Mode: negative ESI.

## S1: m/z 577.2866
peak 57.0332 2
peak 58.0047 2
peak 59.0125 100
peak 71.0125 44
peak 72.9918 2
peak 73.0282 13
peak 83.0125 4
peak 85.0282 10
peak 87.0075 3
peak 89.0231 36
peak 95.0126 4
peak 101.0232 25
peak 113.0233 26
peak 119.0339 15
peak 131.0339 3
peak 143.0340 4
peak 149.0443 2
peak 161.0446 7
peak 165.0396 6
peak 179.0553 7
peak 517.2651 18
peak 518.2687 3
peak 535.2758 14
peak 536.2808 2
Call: Precursor loses C2H2O to 535.2758, C2H4O2 to 517.2651. CE 27.5.

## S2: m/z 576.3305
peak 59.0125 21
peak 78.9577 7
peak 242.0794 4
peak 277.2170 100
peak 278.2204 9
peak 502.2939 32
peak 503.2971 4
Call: Ion C28H51NO9P-, likely [M+CH3COO]- of C26H48NO7P; structure open. Likely class: Glycerophospholipids. (p = 0.85). CE 27.5.
Fragment ions: 502.2939 C25H45NO7P- loss of C3H6O2 | 277.2170 C18H29O2-

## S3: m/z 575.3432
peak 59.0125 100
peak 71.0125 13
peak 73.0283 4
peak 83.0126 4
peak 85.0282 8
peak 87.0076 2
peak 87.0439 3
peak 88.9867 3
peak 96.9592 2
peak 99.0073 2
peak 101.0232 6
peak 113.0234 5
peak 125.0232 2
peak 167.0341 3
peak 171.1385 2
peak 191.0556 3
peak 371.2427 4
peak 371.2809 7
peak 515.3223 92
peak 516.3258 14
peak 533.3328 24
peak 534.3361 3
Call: Precursor loses C2H2O to 533.3328, C2H4O2 to 515.3223. CE 27.5.

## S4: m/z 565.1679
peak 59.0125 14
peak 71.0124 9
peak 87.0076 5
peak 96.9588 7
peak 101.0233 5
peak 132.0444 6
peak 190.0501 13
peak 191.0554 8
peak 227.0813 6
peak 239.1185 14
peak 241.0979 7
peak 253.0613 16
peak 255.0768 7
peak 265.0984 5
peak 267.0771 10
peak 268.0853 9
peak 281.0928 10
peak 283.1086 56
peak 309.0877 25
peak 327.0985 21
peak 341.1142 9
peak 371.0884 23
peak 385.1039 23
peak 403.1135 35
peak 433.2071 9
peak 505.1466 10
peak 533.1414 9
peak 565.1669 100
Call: Precursor loses CH4O to 533.1414, C2H4O2 to 505.1466, C6H12O6 to 385.1039. CE 27.5.

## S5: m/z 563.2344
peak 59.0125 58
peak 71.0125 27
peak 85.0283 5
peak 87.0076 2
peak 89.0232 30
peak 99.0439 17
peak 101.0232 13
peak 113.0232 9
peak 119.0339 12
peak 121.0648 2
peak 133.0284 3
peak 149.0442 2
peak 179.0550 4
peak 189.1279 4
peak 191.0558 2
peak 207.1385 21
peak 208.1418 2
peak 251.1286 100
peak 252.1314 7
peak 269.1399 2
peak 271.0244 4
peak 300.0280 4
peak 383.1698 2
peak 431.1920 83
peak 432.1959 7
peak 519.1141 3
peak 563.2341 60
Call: Best ion formula, uncertain: C25H39O14-. The call may need more than this one scan. (p = 0.54). CE 27.5.
Fragment ions: 563.2341 precursor | 431.1920 C20H31O10- | 251.1286 C14H19O4- | 207.1385 C13H19O2-

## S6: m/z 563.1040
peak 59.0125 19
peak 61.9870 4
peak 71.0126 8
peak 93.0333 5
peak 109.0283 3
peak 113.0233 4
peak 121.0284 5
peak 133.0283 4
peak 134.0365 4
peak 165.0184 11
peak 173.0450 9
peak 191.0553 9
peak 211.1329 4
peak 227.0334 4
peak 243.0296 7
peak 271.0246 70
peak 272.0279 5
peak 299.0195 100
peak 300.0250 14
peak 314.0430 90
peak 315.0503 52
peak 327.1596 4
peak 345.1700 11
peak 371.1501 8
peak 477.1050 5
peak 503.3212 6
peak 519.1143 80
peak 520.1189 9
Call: Likely Isorhamnetin 3-(6''-malonylglucoside), COc1cc(-c2oc3cc(O)cc(O)c3c(=O)c2OC2OC(COC(=O)CC(=O)O)C(O)C(O)C2O)ccc1O or a close isomer (C25H24O15, [M-H]-). Likely class: Flavonoids. (p = 0.88). CE 27.5.
Fragment ions: 519.1143 C24H23O13- loss of CO2 | 477.1050 C22H21O12- loss of C3H2O3 | 315.0503 C16H11O7- | 314.0430 C16H10O7-• | 243.0296 C13H7O5- | 173.0450 C7H9O5-
Candidates for C25H24O15 [M-H]-, with the chance of each: Isorhamnetin 3-(6''-malonylglucoside), COc1cc(-c2oc3cc(O)cc(O)c3c(=O)c2OC2OC(COC(=O)CC(=O)O)C(O)C(O)C2O)ccc1O (0.31) | something else (0.69)

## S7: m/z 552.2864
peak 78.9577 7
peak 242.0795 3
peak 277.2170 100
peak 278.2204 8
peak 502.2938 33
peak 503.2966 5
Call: A weak lead: LPC 18:3, C26H48NO7P, [M+Cl]-. (p = 0.60). CE 27.5.
Fragment ions: 277.2170 C18H29O2-

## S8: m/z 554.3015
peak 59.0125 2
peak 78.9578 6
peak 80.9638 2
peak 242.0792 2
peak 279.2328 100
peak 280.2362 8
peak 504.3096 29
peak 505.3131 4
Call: Likely the lipid LPC 18:2 (C26H50NO7P, [M+Cl]-). (p = 0.71). CE 27.5.
Fragment ions: 279.2328 C18H31O2-

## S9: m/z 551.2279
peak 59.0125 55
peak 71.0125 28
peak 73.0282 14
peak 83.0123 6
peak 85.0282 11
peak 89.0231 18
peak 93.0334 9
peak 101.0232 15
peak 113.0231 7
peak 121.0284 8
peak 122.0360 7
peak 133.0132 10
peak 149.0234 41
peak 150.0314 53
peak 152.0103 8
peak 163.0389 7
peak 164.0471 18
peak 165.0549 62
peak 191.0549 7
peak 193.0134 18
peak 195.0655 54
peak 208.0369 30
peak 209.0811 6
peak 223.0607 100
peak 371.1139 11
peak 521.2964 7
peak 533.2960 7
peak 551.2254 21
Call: By mass alone: 150.0314 C6H4N3O2-, 122.0360 C5H4N3O-. CE 27.5.

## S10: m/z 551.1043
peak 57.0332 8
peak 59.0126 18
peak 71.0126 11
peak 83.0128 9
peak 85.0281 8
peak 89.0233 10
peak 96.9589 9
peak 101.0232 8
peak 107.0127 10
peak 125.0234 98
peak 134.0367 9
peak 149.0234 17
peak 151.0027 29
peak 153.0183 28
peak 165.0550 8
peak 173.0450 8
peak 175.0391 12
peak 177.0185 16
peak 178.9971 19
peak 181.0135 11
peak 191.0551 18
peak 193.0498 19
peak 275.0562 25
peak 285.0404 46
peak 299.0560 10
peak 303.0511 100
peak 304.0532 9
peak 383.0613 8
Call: Ion C24H23O15-, likely [M-H]- of C24H24O15; structure open. CE 27.5.

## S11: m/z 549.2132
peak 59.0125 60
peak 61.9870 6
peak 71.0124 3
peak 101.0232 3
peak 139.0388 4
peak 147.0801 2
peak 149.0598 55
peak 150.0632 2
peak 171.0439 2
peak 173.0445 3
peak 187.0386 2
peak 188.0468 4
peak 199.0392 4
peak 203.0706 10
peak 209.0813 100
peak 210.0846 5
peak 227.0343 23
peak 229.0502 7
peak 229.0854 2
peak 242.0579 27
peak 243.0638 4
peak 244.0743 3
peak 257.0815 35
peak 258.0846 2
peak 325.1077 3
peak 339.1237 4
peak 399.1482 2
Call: Unassigned. CE 27.5.

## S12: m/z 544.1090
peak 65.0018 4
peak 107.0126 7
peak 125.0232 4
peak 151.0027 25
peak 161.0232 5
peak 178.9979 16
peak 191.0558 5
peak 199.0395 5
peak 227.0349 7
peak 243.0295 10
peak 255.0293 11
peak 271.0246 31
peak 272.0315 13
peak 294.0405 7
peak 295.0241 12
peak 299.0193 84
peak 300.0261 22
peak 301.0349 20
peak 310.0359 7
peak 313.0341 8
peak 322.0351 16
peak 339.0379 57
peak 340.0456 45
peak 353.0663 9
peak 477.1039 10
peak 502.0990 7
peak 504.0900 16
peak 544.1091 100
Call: Tentative formulas, best first: C25H27BrN3O6- 0.14. CE 27.5.

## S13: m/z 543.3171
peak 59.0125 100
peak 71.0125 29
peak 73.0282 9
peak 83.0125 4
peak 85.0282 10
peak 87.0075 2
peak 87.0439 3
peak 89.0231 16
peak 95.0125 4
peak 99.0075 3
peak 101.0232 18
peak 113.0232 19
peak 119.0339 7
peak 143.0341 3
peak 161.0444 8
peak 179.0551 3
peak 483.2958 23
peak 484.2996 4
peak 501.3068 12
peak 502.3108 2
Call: Precursor loses C2H2O to 501.3068, C2H4O2 to 483.2958. CE 27.5.

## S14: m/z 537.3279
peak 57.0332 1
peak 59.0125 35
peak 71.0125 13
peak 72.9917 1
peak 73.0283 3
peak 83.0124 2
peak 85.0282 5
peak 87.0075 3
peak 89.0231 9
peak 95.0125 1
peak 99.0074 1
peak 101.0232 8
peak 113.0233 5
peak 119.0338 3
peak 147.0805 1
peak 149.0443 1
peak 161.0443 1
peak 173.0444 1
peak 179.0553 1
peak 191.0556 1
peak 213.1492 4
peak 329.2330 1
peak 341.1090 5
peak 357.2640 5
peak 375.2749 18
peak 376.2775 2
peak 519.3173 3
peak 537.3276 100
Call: Precursor loses C6H10O5 to 375.2749, C6H12O6 to 357.2640. CE 27.5.

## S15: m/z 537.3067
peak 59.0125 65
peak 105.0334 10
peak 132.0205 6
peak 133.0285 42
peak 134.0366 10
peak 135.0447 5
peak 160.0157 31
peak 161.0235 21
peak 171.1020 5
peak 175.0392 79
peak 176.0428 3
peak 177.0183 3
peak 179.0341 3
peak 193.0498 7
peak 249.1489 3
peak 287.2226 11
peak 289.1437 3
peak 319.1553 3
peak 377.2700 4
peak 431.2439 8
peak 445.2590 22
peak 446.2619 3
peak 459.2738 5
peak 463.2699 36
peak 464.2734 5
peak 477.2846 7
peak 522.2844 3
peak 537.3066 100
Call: Ion formula C29H45O9-; adduct and structure open. CE 27.5.

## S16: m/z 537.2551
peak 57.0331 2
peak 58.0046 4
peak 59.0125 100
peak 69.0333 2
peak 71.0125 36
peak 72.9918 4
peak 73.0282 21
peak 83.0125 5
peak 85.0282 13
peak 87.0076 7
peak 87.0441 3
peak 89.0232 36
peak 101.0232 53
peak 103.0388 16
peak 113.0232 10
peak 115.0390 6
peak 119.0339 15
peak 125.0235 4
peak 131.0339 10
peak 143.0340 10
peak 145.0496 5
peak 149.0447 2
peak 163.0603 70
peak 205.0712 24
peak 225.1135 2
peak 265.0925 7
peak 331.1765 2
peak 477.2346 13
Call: Best ion formula, uncertain: C24H41O13-. The call may need more than this one scan. CE 27.5.

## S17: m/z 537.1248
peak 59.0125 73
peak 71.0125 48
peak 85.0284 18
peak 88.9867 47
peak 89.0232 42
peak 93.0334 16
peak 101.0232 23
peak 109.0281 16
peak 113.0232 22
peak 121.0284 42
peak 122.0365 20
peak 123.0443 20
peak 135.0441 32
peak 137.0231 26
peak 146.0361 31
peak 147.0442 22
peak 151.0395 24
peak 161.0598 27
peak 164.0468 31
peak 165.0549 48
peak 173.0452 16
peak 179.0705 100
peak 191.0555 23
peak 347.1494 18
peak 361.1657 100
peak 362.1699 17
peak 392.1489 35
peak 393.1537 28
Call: By mass alone: 122.0365 C5H4N3O-. CE 27.5.

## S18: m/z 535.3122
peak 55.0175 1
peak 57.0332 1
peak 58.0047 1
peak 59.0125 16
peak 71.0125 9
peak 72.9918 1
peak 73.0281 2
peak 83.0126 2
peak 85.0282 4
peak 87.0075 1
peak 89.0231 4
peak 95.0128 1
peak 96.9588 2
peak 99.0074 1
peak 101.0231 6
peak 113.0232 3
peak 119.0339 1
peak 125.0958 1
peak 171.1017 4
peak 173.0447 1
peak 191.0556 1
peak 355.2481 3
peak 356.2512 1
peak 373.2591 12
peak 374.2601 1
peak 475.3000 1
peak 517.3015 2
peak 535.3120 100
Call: Precursor loses H2O to 517.3015, C6H10O5 to 373.2591, C6H12O6 to 355.2481. Tentative formulas, best first: C27H43N4O7- 0.09. CE 27.5.

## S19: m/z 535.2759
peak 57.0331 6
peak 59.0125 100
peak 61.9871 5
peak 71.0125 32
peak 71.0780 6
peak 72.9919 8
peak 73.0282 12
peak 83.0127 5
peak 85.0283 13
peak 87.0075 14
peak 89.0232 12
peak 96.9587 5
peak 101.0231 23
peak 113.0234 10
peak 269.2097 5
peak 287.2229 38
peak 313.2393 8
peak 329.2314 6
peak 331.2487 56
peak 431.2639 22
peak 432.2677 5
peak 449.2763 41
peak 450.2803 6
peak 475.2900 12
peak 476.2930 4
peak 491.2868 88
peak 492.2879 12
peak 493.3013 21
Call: Precursor loses CO2 to 491.2868, C3H2O3 to 449.2763. CE 27.5.

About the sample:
Species named by the depositors: Hemerocallis fulva
Instrument: Q Exactive
Project: Reference metabolome of Hemerocallis fulva, several tissues, redundant spectra removed
